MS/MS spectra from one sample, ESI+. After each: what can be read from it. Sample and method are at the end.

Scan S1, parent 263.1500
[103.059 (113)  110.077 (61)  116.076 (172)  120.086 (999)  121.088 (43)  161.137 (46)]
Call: Best ion formula, uncertain: C12H23O6+. The call may need more than this one scan. Some main peaks are unassigned, so the spectrum may be mixed. Eluted at 3.0 min.

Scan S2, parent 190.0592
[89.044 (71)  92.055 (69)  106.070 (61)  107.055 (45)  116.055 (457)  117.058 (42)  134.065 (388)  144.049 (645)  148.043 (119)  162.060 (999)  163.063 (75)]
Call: Likely aluminium adduct ion: AlC10H11O2+. Confidence 0.58. Eluted at 2.8 min.

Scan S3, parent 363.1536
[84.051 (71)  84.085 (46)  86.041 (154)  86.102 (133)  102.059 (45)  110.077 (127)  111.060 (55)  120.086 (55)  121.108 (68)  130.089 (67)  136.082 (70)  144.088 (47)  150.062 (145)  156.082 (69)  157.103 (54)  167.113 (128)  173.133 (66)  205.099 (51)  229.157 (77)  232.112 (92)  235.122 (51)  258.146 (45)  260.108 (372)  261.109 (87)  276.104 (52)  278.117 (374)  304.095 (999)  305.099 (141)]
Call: Low-mass fragments fit 157.103 C12H13+, 156.082 C11H10N+. Eluted at 2.5 min.

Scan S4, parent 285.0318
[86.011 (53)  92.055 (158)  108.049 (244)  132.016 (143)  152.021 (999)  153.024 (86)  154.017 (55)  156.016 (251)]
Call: Candidate ion formulas, none certain: C7H14N2O6PS+ 0.11. Eluted at 3.5 min.

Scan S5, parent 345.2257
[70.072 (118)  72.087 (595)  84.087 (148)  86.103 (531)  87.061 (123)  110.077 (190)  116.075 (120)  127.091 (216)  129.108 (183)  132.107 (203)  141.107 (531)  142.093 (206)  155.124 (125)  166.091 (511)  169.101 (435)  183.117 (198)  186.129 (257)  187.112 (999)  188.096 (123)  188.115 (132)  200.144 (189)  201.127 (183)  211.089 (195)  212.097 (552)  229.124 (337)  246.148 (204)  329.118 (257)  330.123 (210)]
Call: No annotation. Eluted at 3.1 min.

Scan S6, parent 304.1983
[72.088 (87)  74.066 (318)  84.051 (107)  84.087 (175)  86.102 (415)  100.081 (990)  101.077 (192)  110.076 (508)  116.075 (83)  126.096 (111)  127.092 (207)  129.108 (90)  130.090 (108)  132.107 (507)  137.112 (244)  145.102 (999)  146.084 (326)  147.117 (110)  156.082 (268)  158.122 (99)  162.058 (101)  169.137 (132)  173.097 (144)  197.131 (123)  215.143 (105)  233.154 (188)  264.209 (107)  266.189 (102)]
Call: Unassigned. Eluted at 2.6 min.

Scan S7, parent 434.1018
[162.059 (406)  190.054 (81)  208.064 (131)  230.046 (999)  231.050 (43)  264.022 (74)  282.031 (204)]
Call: Candidate ion formulas, none certain: C20H21NO8P+ 0.12. Eluted at 2.9 min.

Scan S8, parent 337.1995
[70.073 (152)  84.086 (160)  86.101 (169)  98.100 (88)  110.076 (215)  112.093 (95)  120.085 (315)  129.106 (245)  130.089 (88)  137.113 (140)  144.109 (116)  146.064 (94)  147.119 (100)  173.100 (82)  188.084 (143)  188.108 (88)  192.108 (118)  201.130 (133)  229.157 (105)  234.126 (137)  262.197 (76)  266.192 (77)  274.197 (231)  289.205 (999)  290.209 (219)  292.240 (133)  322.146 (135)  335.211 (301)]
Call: Likely calcium adduct ion: CaC14H35NO3S+. Confidence 0.59. Eluted at 3.1 min.

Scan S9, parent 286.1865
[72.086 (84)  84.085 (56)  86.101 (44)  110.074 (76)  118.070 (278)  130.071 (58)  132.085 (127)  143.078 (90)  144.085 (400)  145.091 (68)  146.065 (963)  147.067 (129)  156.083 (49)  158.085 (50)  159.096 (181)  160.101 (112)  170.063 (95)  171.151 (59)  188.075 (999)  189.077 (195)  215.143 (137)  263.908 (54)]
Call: Candidate ion formulas, none certain: C15H28NO2S+ 0.48. Eluted at 1.4 min.

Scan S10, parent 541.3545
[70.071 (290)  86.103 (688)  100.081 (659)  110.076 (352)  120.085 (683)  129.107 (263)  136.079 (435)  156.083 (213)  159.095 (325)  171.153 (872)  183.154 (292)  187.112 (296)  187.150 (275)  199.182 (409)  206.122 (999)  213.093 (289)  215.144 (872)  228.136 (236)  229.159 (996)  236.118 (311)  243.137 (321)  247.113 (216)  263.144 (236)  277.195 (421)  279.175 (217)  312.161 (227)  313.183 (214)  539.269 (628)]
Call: Unknown. Eluted at 3.6 min.

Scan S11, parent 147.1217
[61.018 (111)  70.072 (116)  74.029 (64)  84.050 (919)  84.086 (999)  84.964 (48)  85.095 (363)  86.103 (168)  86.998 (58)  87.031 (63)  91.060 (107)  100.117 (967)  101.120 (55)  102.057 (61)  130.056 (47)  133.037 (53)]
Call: Losses from the precursor: C4H8 to 91.060. Eluted at 0.4 min.

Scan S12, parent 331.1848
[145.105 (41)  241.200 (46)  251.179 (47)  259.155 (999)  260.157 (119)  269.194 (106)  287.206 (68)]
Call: Candidate ion formulas, none certain: C19H27N2OS+ 0.15. Eluted at 3.8 min.

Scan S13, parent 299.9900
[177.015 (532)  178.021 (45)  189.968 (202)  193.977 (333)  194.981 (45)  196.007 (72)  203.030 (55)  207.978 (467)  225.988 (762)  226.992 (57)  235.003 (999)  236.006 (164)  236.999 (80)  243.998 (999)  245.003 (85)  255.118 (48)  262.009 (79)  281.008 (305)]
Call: Likely metal adduct ion. Confidence 0.70. Eluted at 4.0 min.

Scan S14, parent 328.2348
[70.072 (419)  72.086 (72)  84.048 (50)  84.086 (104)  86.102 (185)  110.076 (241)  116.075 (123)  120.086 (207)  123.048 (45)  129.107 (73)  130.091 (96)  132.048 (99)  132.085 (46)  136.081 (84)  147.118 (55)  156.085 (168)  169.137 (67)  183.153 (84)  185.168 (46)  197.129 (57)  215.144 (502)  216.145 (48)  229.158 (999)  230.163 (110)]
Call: Best ion formula, uncertain: C14H34NO7+. The call may need more than this one scan. Some main peaks are unassigned, so the spectrum may be mixed. Eluted at 3.1 min.

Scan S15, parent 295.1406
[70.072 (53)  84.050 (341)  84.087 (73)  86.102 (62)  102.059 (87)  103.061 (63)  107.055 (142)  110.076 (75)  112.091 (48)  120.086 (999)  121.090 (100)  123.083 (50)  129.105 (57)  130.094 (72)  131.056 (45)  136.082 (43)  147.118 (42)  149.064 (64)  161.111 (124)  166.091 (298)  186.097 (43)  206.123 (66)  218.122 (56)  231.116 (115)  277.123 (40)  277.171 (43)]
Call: Best ion formula, uncertain: C12H23O8+. The call may need more than this one scan. Some main peaks are unassigned, so the spectrum may be mixed. Eluted at 2.5 min.

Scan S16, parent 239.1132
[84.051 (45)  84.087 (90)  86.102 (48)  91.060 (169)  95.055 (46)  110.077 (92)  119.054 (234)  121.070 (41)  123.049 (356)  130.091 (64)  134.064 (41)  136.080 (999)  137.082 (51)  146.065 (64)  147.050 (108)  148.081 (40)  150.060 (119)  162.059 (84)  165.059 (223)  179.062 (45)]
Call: Best ion formula, uncertain: C10H15N4O3+. The call may need more than this one scan. Some main peaks are unassigned, so the spectrum may be mixed. Eluted at 0.8 min.

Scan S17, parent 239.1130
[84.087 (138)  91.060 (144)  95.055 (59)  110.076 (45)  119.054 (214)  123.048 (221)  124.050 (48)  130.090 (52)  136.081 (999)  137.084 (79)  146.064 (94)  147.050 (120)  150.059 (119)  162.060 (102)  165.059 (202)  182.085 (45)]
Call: Best ion formula, uncertain: C10H15N4O3+. The call may need more than this one scan. Some main peaks are unassigned, so the spectrum may be mixed. Eluted at 0.8 min.

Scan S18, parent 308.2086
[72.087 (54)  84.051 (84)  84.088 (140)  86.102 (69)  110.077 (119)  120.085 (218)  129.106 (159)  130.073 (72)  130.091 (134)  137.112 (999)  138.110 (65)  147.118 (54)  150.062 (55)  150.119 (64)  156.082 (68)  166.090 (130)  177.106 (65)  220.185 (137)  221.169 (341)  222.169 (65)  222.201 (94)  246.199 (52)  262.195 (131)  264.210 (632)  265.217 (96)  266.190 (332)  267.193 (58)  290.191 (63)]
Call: Low-mass fragments fit 156.082 C11H10N+, 147.118 C11H15+. Eluted at 2.5 min.

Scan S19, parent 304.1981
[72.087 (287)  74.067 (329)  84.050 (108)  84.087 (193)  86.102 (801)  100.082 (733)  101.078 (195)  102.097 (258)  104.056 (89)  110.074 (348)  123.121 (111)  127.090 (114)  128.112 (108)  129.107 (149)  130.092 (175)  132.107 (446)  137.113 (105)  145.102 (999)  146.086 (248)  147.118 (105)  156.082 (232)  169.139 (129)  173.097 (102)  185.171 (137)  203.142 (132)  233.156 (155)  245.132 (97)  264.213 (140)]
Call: Low-mass fragments fit 147.118 C11H15+. Eluted at 2.6 min.

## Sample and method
Organism: Mus musculus
Mass spectrometer: impact
Sample: infection phase: post; health: healthy; treatment: uninfected control; time: day 90 post-infection; material: feces; extract: 50% methanol; latitude and longitude as deposited: 32.84 N, 117.26 W; method: LC-MS C18 positive ESI, maXis Impact
Keywords: Chagas, fecal, Trypanosoma cruzi
MassIVE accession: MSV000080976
